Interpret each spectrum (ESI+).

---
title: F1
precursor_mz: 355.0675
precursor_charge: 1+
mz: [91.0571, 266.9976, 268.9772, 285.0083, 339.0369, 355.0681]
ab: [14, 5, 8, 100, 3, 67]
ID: Reads as siloxane background ion. It comes off at 0.0 min.

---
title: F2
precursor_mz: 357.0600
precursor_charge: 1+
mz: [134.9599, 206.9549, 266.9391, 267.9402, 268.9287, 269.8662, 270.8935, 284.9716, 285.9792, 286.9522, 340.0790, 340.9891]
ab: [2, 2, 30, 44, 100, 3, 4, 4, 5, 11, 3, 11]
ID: Reads as inorganic or metal-containing ion. It comes off at 0.1 min.

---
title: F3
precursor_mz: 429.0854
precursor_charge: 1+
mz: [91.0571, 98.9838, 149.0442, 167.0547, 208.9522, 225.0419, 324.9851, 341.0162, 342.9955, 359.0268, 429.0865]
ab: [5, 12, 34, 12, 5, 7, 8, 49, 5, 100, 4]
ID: Reads as siloxane background ion. It comes off at 0.1 min.

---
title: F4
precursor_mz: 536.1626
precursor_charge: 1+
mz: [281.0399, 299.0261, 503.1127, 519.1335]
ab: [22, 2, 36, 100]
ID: Reads as siloxane background ion. This scan alone may not settle the call. It comes off at 0.2 min.

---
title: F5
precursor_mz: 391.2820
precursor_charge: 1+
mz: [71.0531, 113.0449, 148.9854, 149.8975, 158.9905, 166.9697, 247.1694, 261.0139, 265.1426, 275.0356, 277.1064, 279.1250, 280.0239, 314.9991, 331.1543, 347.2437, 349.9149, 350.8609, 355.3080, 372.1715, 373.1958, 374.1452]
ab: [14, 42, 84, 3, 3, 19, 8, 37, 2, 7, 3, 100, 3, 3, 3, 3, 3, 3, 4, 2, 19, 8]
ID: Tentative composition C24H39O4+. Some main peaks are unassigned, so the spectrum may be mixed. It comes off at 0.2 min.

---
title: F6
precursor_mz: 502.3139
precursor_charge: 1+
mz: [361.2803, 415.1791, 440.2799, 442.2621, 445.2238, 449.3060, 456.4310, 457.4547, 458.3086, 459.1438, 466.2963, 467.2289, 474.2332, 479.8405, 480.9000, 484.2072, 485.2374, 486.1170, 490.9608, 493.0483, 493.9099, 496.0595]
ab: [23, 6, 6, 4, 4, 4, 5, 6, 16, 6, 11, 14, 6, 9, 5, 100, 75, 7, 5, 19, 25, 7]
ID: Tentative composition C29H44NO6+. This scan alone may not settle the call. Some main peaks are unassigned, so the spectrum may be mixed. It comes off at 0.5 min.

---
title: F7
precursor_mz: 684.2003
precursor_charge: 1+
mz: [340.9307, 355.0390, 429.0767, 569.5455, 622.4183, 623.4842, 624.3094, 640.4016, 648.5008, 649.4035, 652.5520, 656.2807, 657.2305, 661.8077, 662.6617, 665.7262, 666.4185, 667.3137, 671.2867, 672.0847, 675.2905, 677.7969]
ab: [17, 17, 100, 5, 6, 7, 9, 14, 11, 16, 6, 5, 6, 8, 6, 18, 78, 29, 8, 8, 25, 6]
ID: Reads as siloxane background ion. This scan alone may not settle the call. It comes off at 0.5 min.

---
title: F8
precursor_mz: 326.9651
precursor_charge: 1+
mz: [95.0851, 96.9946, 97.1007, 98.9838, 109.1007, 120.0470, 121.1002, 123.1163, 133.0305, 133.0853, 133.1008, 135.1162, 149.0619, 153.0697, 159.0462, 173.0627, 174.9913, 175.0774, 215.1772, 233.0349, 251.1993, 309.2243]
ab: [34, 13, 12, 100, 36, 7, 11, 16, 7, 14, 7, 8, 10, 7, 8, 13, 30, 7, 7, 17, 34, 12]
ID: By mass alone: 123.1163 C9H15+, 121.1002 C9H13+, 109.1007 C8H13+, 97.1007 C7H13+, 95.0851 C7H11+. It comes off at 0.6 min.

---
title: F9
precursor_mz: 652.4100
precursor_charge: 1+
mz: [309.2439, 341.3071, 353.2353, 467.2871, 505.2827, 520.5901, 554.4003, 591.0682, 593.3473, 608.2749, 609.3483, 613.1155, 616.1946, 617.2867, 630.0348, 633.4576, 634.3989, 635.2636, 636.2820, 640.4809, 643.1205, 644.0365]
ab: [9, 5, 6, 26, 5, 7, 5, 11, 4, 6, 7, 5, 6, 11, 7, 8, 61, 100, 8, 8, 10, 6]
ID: Tentative composition C28H62NO15+. This scan alone may not settle the call. It comes off at 0.7 min.

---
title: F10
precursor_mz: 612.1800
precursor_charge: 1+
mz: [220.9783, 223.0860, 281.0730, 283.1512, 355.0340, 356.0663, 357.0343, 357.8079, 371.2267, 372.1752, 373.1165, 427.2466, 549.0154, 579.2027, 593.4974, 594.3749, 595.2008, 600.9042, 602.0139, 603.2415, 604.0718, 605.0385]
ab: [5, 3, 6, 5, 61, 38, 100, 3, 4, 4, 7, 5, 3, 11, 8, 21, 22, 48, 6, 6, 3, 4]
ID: Reads as siloxane background ion. This scan alone may not settle the call. It comes off at 0.8 min.

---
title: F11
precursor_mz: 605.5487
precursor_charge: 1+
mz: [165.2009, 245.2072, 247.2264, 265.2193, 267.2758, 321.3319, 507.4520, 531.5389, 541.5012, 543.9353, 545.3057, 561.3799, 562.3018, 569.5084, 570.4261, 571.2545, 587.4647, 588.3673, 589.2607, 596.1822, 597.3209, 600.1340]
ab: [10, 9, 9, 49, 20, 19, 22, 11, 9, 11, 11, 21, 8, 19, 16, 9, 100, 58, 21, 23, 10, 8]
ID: Tentative composition C39H73O4+. This scan alone may not settle the call. Some main peaks are unassigned, so the spectrum may be mixed. It comes off at 0.9 min.

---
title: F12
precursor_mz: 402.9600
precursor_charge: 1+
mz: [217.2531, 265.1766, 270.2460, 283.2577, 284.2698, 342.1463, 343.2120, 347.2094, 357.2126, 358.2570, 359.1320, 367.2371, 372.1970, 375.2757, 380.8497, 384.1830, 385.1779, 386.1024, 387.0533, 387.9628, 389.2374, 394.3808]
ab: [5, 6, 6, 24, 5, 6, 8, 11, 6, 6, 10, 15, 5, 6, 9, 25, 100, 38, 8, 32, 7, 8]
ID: Reads as inorganic or metal-containing ion. This scan alone may not settle the call. It comes off at 0.9 min.

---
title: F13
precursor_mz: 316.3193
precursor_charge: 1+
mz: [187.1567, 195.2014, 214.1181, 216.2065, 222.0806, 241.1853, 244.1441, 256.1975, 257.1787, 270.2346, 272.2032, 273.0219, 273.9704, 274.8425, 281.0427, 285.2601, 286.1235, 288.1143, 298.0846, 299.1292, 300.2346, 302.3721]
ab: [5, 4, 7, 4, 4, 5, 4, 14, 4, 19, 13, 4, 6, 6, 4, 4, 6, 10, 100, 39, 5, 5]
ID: Tentative composition C19H42NO2+. Some main peaks are unassigned, so the spectrum may be mixed. It comes off at 1.0 min.

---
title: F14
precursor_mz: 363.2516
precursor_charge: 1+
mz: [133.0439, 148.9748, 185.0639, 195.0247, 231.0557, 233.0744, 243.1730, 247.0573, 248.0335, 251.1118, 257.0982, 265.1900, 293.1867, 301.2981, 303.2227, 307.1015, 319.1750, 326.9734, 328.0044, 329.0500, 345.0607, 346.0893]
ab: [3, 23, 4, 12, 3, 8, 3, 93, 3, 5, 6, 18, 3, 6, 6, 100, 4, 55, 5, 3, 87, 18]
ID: Tentative composition C22H35O4+. This scan alone may not settle the call. Some main peaks are unassigned, so the spectrum may be mixed. It comes off at 1.0 min.

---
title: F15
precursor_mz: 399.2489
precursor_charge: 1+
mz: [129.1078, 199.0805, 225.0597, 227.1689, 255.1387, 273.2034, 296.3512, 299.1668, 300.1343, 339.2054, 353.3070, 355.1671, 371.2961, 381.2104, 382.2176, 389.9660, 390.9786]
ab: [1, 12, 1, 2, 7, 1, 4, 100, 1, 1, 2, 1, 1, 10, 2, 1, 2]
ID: Composition C18H40O7P+; not identified further. This scan alone may not settle the call. Some main peaks are unassigned, so the spectrum may be mixed. It comes off at 1.0 min.

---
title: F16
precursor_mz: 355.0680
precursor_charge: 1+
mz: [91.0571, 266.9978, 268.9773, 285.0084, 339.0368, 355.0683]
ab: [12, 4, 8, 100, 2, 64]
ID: Reads as siloxane background ion. It comes off at 1.1 min.

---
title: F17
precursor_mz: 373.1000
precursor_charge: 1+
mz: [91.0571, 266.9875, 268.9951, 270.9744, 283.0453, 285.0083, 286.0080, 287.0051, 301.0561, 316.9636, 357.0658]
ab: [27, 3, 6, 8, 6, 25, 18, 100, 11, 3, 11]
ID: Tentative formulas, best first: C10H21N4O9S+ 0.09. It comes off at 1.1 min.

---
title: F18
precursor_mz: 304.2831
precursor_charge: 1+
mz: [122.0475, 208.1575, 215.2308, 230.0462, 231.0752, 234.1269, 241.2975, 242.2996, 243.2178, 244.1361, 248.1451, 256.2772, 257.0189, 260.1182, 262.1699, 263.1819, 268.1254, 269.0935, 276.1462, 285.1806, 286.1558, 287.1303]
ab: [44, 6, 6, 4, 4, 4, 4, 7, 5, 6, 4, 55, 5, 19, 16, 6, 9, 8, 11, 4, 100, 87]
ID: Composition C17H38NO3+; not identified further. This scan alone may not settle the call. Some main peaks are unassigned, so the spectrum may be mixed. It comes off at 1.2 min.

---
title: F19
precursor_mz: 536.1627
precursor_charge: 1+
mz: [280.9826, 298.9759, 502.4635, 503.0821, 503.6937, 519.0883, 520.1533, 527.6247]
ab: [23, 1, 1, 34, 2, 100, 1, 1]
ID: Reads as siloxane background ion. This scan alone may not settle the call. It comes off at 1.3 min.

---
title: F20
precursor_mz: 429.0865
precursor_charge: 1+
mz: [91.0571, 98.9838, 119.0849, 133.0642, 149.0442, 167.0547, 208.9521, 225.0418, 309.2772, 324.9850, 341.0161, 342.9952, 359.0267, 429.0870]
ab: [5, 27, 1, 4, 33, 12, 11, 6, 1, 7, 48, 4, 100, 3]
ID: Reads as siloxane background ion. It comes off at 1.3 min.

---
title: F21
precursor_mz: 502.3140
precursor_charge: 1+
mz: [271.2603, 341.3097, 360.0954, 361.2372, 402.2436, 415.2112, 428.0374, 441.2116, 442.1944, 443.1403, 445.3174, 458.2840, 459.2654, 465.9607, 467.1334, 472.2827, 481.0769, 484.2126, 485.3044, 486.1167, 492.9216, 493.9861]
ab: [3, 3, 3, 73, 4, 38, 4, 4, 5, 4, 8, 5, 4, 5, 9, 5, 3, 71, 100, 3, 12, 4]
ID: Tentative composition C29H44NO6+. This scan alone may not settle the call. Some main peaks are unassigned, so the spectrum may be mixed. It comes off at 1.6 min.

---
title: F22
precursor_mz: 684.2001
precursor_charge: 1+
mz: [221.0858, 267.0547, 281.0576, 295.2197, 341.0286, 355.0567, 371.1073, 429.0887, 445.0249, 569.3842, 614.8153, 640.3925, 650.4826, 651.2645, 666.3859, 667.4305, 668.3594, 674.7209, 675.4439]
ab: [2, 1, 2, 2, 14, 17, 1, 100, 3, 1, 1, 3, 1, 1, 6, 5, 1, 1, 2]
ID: Reads as siloxane background ion. This scan alone may not settle the call. It comes off at 1.6 min.

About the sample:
Source: Homo sapiens
Mass spectrometer: LTQ Orbitrap Velos
Preparation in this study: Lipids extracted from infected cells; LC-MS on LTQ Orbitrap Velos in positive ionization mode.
This injection: dose: MOI 5; treatment: icSARS-CoV infection; material: cells; time: 24 h post-infection; method: lipidomics, positive ionization, LTQ Orbitrap Velos; strain: 2B4
Dataset: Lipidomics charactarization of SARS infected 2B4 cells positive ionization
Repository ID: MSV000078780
